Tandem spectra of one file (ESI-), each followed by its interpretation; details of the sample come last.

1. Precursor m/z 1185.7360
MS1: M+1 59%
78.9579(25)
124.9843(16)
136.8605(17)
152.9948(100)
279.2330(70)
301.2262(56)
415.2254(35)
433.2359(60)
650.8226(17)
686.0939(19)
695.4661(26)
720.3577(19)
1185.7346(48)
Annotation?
Likely formula C63H112O16P2 ([M-H]-, ion C63H111O16P2-). This scan alone may not settle the call. RT = 16.4 min Collision energy 25.
Assigned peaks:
- 152.9948: C3H6O5P-
- 279.2330: C18H31O2-
- 415.2254: C21H36O6P-
- 433.2359: C21H38O7P-
- 695.4661: C39H68O8P-
- 1185.7346: C63H111O16P2- (precursor)
Chance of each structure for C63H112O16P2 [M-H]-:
- CCCCCC=CCC=CCCCCCCCC(=O)OCC(O)COP(=O)(O)OCC(O)COP(=O)(O)OCC(COC(=O)CCCCCCCC=CCC=CCCCCC)OC(=O)CCCCCCCC=CCC=CCCCCC (0.28)
- CCC=CCC=CCC=CCCCCCCCC(=O)OC(COC(=O)CCCCCCCCCC=CCCCCCC)COP(=O)(O)OCC(O)COP(=O)(O)OCC(O)COC(=O)CCCCCCCC=CCC=CCCCCC (0.03)
- 1,2,2'-trilinoleoyl-,1'-monolysocardiolipin, CCCCCC=CCC=CCCCCCCCC(=O)OCC(COP(=O)(O)OCC(O)COP(=O)(O)OCC(CO)OC(=O)CCCCCCCC=CCC=CCCCCC)OC(=O)CCCCCCCC=CCC=CCCCCC (0.03)
- not listed (0.66)

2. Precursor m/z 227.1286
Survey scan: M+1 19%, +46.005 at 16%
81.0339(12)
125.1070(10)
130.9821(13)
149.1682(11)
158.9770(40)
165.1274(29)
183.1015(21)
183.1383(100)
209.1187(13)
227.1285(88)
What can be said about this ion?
Tentatively the lipid FA 12:2;O2 (C12H20O4, [M-H]-). RT = 16.1 min Collision energy 25.
Assigned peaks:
- 81.0339: C5H5O-
- 165.1274: C11H17O- loss of CH2O3
- 183.1383: C11H19O2- loss of CO2
- 209.1187: C12H17O3- loss of H2O
- 227.1285: C12H19O4- (precursor)

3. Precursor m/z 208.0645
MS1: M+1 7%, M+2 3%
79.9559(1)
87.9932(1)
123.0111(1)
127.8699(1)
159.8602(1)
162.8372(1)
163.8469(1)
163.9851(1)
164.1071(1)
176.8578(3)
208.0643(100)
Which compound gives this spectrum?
Reads as inorganic or metal-containing ion. This scan alone may not settle the call. RT = 16.2 min Collision energy 25.

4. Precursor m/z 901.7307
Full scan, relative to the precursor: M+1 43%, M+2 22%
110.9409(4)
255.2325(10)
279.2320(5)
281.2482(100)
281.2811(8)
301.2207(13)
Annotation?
The ion is C59H97O6-. Class: Glycerolipids. RT = 16.2 min Collision energy 25.
Assigned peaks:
- 255.2325: C16H31O2-
- 279.2320: C18H31O2-
- 281.2482: C18H33O2-

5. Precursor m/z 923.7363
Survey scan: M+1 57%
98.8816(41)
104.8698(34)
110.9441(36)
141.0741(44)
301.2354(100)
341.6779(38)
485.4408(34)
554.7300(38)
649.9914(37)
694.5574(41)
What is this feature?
The ion is C58H99O8-. This scan alone may not settle the call. Much of the strong signal is not assigned to this ion. RT = 15.9 min Collision energy 25.

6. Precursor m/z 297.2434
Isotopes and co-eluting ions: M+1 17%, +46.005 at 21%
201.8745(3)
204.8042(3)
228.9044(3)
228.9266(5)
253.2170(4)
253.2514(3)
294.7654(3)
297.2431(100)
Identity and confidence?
Ion formula probably C18H33O3-. This scan alone may not settle the call. RT = 16.0 min Collision energy 25.

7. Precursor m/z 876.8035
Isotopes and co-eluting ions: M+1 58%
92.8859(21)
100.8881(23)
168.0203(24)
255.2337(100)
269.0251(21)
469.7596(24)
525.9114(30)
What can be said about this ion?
Ion formula probably C55H106NO6-. RT = 16.5 min Collision energy 25.

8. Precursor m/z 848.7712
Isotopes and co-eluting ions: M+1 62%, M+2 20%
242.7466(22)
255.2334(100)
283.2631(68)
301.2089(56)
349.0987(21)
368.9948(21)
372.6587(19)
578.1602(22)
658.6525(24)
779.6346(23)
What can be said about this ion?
Ion formula probably C53H102NO6-. RT = 16.1 min Collision energy 25.

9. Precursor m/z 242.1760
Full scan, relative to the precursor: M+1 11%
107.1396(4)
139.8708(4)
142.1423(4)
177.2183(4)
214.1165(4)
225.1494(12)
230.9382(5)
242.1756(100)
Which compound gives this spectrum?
The ion is C13H24NO3-. This scan alone may not settle the call. RT = 15.9 min Collision energy 25.

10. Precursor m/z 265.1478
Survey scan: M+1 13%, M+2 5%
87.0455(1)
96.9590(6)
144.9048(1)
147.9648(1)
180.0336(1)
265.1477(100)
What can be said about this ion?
Ion formula probably C12H25O4S-. RT = 16.1 min Collision energy 25.

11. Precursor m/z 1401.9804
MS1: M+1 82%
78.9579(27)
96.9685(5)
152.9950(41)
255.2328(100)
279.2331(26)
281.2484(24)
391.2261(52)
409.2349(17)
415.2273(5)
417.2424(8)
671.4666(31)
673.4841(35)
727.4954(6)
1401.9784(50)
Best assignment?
Ion formula probably C77H143O17P2-. This scan alone may not settle the call. RT = 16.2 min Collision energy 25.
Assigned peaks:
- 152.9950: C3H6O5P-
- 255.2328: C16H31O2-
- 279.2331: C18H31O2-
- 281.2484: C18H33O2-
- 391.2261: C19H36O6P-
- 409.2349: C19H38O7P-
- 415.2273: C28H31O3-
- 417.2424: C28H33O3-
- 1401.9784: C77H143O17P2- (precursor)

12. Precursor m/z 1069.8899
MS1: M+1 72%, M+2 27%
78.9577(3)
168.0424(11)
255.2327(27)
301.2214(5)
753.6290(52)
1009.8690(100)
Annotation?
Ion formula probably C62H122N2O9P-. RT = 16.4 min Collision energy 25.
Assigned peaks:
- 168.0424: C4H11NO4P-
- 255.2327: C16H31O2-
- 753.6290: C44H86N2O5P-
- 1009.8690: C60H118N2O7P- loss of C2H4O2
Chance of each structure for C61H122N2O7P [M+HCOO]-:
- CCCCCCCCCCCCCC=CC(OC(=O)CCCCCCCCCCCCCCC)C(COP(=O)(O)OCC[N+](C)(C)C)NC(=O)CCCCCCCCCCCCCCCCCCCCC (0.07)
- CCCCCCCCCCCC=CC(OC(=O)CCCCCCCCCCCCCCC)C(COP(=O)(O)OCC[N+](C)(C)C)NC(=O)CCCCCCCCCCCCCCCCCCCCCCC (0.05)
- not listed (0.88)

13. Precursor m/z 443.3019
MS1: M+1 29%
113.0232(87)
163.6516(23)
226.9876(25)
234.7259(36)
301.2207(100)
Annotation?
Ion formula probably C24H43O7-. This scan alone may not settle the call. RT = 16.4 min Collision energy 25.

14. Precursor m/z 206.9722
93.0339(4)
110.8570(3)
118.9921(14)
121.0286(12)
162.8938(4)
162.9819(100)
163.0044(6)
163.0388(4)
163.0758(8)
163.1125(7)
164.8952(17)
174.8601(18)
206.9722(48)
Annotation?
Reads as inorganic or metal-containing ion. This scan alone may not settle the call. The spectrum may be mixed. RT = 16.3 min Collision energy 25.

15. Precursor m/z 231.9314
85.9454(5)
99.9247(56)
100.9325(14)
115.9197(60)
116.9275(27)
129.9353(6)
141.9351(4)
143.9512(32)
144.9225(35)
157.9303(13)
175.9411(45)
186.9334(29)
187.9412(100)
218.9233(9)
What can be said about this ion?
Reads as inorganic or metal-containing ion. RT = 15.9 min Collision energy 25.

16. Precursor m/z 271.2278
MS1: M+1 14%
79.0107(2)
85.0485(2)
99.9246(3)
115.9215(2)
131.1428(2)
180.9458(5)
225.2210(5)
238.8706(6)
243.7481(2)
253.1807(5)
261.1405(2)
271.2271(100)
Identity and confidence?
Ion formula probably C16H31O3-. RT = 16.2 min Collision energy 25.

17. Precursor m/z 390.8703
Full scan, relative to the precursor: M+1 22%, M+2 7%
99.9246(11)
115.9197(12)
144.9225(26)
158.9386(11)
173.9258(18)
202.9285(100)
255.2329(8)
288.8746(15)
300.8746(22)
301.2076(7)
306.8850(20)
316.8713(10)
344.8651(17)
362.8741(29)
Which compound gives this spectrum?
Reads as inorganic or metal-containing ion. RT = 15.9 min Collision energy 25.

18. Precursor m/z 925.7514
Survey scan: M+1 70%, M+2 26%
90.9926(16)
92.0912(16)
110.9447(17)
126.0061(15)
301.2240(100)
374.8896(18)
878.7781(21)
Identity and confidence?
Ion formula probably C58H101O8-. Much of the strong signal is not assigned to this ion. RT = 16.3 min Collision energy 25.

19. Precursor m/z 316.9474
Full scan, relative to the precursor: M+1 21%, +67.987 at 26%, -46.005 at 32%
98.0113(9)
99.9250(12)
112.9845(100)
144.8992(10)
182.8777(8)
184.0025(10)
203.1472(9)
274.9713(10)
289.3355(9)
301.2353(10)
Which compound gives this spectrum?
Reads as inorganic or metal-containing ion. This scan alone may not settle the call. RT = 16.4 min Collision energy 25.

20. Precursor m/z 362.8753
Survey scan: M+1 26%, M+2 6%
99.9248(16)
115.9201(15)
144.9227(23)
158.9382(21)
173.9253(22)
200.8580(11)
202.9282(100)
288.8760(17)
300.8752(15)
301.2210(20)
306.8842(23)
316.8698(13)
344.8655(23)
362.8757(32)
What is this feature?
Reads as inorganic or metal-containing ion. RT = 16.0 min Collision energy 25.

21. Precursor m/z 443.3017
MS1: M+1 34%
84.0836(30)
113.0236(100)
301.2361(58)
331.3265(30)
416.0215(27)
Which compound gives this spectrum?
Ion formula probably C24H43O7-. RT = 16.3 min Collision energy 25.

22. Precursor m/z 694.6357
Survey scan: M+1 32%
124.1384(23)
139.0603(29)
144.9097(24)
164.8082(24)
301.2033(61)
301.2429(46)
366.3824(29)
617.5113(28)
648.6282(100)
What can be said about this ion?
The ion is C43H84NO5-. RT = 16.0 min Collision energy 25.

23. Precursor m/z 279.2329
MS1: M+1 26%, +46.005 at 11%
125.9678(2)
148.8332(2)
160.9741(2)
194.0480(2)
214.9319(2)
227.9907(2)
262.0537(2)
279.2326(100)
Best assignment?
Ion formula probably C18H31O2-. Another ion of the same compound would help confirm this. RT = 16.4 min Collision energy 25.

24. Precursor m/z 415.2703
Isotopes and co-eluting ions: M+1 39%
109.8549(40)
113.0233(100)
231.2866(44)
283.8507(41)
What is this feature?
Ion formula probably C22H39O7-. Much of the strong signal is not assigned to this ion. RT = 16.0 min Collision energy 25.

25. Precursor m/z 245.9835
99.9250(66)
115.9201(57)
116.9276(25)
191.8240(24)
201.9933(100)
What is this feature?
Reads as inorganic or metal-containing ion. RT = 16.2 min Collision energy 25.

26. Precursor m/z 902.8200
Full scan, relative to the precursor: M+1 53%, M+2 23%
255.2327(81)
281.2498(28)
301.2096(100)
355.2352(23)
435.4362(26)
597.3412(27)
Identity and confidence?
Ion formula probably C57H108NO6-. This scan alone may not settle the call. Much of the strong signal is not assigned to this ion. RT = 16.5 min Collision energy 25.

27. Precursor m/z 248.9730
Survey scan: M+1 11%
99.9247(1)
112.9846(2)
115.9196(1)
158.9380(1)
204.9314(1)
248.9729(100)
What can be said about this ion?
Reads as inorganic or metal-containing ion. RT = 16.1 min Collision energy 25.

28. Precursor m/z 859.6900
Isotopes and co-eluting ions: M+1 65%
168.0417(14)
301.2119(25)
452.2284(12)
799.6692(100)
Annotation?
Probably SM 42:1;O2, C47H95N2O6P, as [M+HCOO]-. RT = 16.1 min Collision energy 25.
Assigned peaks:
- 168.0417: C8H8O4-•
- 799.6692: C46H92N2O6P- loss of C2H4O2

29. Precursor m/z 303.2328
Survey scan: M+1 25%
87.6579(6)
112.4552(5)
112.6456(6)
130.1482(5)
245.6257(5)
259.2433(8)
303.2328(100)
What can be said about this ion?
The ion is C20H31O2-. This scan alone may not settle the call. RT = 16.3 min Collision energy 25.

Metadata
Organism: Mus musculus
Acquired on: Thermo Q Exactive Plus Orbitrap
Treatment: 24 h fasting, no NAC
Genotype: wild type
Material: liver
Method: negative mode, reversed phase C18
Sample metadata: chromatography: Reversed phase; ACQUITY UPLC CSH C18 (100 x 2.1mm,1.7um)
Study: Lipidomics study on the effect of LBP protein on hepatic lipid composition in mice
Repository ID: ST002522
